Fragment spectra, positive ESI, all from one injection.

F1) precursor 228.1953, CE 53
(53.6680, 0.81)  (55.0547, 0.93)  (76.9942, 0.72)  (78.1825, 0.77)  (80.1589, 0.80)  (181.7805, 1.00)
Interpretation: Ion formula C13H26NO2+; adduct and structure open. Some main peaks are unassigned, so the spectrum may be mixed. Retention time: 1786 s.

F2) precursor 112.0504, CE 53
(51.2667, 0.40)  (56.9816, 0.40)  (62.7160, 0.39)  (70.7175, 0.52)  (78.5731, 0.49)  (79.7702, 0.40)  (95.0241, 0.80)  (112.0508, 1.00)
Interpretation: Ion formula C4H6N3O+; adduct and structure open. This scan alone may not settle the call. Some main peaks are unassigned, so the spectrum may be mixed. Retention time: 1786 s.

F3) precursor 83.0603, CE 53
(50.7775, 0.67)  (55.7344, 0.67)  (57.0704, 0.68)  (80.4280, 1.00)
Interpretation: Ion formula C4H7N2+; adduct and structure open. This scan alone may not settle the call. Some main peaks are unassigned, so the spectrum may be mixed. Retention time: 1785 s.

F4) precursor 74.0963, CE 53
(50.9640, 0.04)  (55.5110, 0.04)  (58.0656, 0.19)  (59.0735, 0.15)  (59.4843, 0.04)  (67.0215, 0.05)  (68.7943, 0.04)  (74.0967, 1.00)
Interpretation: Likely formula C4H11N ([M+H]+, ion C4H12N+). Class: Organonitrogen compounds. (p = 0.89). Retention time: 1792 s.
Possible structures (probability): 0.11 N,N-Dimethylethylamine, CCN(C)C as [M+H]+; 0.05 Diethylamine, CCNCC as [M+H]+; 0.04 Tetramethylammonium, C[N+](C)(C)C as [M]+; 0.04 Sec-Butylamine, CCC(C)N as [M+H]+; 0.76 none of these
Peaks: 58.0656 C3H8N+ (loss of CH4); 74.0967 C4H12N+ precursor

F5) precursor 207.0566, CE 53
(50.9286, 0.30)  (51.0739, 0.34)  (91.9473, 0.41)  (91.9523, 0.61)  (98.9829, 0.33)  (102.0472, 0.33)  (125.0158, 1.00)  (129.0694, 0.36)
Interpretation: Ion formula C12H12ClO+; adduct and structure open. This ion alone may not settle the call. Some main peaks are unassigned, so the spectrum may be mixed. Retention time: 1793 s.

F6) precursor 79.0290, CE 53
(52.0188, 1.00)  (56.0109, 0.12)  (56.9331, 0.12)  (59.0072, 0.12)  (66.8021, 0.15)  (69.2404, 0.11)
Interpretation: Tentative composition C4H3N2+. (p = 0.72). Retention time: 1800 s.
Possible structures for C4H2N2 [M+H]+ (probability): 0.13 fumaronitrile, N#CC=CC#N; 0.87 none of these
Peaks: 52.0188 C3H2N+ (loss of HCN)

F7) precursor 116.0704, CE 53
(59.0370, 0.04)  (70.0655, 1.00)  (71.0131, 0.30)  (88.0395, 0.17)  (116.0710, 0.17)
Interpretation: Tentatively Proline, O=C(O)C1CCCN1 (C5H9NO2, [M+H]+). (p = 0.59). Retention time: 1789 s.
Possible structures for C5H9NO2 [M+H]+ (probability): 0.59 Proline, O=C(O)C1CCCN1; 0.41 none of these
Peaks: 70.0655 C4H8N+ (loss of CH2O2); 71.0131 C3H3O2+ (loss of C2H7N); 88.0395 C3H6NO2+ (loss of C2H4); 116.0710 C5H10NO2+ precursor

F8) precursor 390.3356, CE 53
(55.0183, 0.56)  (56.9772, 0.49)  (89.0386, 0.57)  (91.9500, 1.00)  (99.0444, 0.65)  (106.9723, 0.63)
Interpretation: Tentative composition C25H44NO2+. This scan alone may not settle the call. Some main peaks are unassigned, so the spectrum may be mixed. Retention time: 1797 s.

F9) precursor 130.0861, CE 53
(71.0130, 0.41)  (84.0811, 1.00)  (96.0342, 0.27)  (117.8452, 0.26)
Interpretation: Likely formula C6H11NO2 ([M+H]+, ion C6H12NO2+). (p = 0.77). Retention time: 1796 s.
Possible structures for C6H11NO2 [M+H]+ (probability): 0.13 cycloleucine, NC1(C(=O)O)CCCC1; 0.04 Pipecolic acid, O=C(O)C1CCCCN1; 0.83 none of these
Peaks: 71.0130 C3H3O2+ (loss of C3H9N); 84.0811 C5H10N+ (loss of CH2O2)

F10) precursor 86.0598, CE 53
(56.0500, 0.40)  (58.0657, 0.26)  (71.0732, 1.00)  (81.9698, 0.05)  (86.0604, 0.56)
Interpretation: Likely formula C4H7NO ([M+H]+, ion C4H8NO+). The spectrum may be mixed. Retention time: 1796 s.

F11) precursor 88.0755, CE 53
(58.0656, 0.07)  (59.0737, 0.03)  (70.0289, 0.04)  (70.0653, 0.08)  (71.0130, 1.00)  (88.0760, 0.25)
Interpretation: Ion formula C4H10NO+; adduct and structure open. Some main peaks are unassigned, so the spectrum may be mixed. The spectrum may be mixed. Retention time: 1785 s.

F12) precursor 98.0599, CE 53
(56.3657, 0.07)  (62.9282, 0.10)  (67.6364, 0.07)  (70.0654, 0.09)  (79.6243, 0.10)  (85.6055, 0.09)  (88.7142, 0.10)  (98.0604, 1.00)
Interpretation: Tentative composition C5H8NO+. This scan alone may not settle the call. Retention time: 1789 s.

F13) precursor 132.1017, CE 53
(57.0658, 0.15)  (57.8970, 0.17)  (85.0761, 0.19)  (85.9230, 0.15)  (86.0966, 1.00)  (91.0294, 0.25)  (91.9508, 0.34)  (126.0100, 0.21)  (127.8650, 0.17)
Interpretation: Likely formula C6H13NO2 ([M+H]+, ion C6H14NO2+). Some main peaks are unassigned, so the spectrum may be mixed. Retention time: 1792 s.

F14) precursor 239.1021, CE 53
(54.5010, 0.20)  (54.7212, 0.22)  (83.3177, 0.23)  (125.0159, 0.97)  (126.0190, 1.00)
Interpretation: Ion formula C13H17ClNO+; adduct and structure open. What was isolated is the M+1 isotope of that ion. Retention time: 1796 s.

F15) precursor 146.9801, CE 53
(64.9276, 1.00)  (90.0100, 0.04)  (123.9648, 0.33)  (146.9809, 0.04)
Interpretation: Reads as inorganic or metal-containing ion. This scan alone may not settle the call. (p = 0.78). Retention time: 1789 s.

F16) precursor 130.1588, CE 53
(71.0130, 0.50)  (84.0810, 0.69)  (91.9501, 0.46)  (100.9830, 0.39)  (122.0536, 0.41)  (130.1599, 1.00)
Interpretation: Tentative composition C8H20N+. Some main peaks are unassigned, so the spectrum may be mixed. The spectrum may be mixed. Retention time: 1793 s.

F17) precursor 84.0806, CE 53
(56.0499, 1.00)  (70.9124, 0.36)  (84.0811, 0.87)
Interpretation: Likely formula C5H9N ([M+H]+, ion C5H10N+). This scan alone may not settle the call. (p = 0.80) The spectrum may be mixed. Retention time: 1785 s.
Possible structures (probability): 0.08 Pentanenitrile, CCCCC#N as [M+H]+; 0.03 Prolinol, OCC1CCCN1 as [M+H-H2O]+; 0.89 none of these
Peaks: 56.0499 C3H6N+ (loss of C2H4); 84.0811 C5H10N+ precursor

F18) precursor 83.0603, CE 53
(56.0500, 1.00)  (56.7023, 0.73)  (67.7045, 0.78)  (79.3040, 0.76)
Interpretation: Ion formula C4H7N2+; adduct and structure open. This scan alone may not settle the call. Some main peaks are unassigned, so the spectrum may be mixed. Retention time: 1785 s.

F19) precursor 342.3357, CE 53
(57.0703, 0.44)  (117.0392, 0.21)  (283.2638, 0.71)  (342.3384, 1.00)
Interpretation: [M]+ of C21H44NO2; a weak lead is hexadecanoylcholine, CCCCCCCCCCCCCCCC(=O)OCC[N+](C)(C)C or something close to it. (p = 0.51). Retention time: 1792 s.
Possible structures for C21H44NO2 [M]+ (probability): 0.36 hexadecanoylcholine, CCCCCCCCCCCCCCCC(=O)OCC[N+](C)(C)C; 0.64 none of these
Peaks: 57.0703 C4H9+; 283.2638 C18H35O2+ (loss of C3H9N); 342.3384 C21H44NO2+ precursor

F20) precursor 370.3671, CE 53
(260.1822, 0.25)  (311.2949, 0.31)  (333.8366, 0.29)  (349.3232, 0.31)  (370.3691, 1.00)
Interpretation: Tentative composition C23H48NO2+. Retention time: 1793 s.

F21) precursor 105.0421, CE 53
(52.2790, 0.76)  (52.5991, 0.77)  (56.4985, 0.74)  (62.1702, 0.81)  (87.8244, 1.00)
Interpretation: Ion formula C4H6N2Na+; adduct and structure open. This ion alone may not settle the call. Some main peaks are unassigned, so the spectrum may be mixed. Retention time: 1800 s.

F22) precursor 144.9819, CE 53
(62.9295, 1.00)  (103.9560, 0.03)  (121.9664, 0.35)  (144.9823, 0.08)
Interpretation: Reads as inorganic or metal-containing ion. (p = 0.80). Retention time: 1799 s.

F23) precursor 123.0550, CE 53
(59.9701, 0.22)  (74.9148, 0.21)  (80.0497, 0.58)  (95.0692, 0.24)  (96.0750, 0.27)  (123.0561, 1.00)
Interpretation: [M+H]+ of C6H6N2O; a weak lead is Isonicotinamide, NC(=O)c1ccncc1 or something close to it. The spectrum may be mixed. Retention time: 1793 s.

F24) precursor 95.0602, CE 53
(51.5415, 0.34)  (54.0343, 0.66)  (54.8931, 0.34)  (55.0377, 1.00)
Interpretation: Tentative composition C5H7N2+. Some main peaks are unassigned, so the spectrum may be mixed. Retention time: 1786 s.

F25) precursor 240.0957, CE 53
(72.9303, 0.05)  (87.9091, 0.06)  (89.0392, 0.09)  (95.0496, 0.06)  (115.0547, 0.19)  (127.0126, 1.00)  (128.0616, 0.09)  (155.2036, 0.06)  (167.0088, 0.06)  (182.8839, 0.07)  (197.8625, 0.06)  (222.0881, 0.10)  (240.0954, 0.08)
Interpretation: Ion formula C13H17ClNO+; adduct and structure open. What was isolated is the M+2 isotope of that ion. Retention time: 1796 s.

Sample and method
Organism: Rattus norvegicus
Instrument: Thermo Q Exactive Orbitrap
Preparation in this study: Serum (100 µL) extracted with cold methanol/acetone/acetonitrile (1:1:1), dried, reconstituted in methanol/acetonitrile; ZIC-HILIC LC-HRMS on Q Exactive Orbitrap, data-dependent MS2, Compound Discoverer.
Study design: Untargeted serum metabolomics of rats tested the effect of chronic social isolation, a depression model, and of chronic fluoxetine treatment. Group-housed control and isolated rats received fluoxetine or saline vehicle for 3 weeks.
Dose: 15 mg/kg/day
Health: control (group housed)
Time: 3 weeks treatment
Treatment: fluoxetine
Material: serum
Dataset: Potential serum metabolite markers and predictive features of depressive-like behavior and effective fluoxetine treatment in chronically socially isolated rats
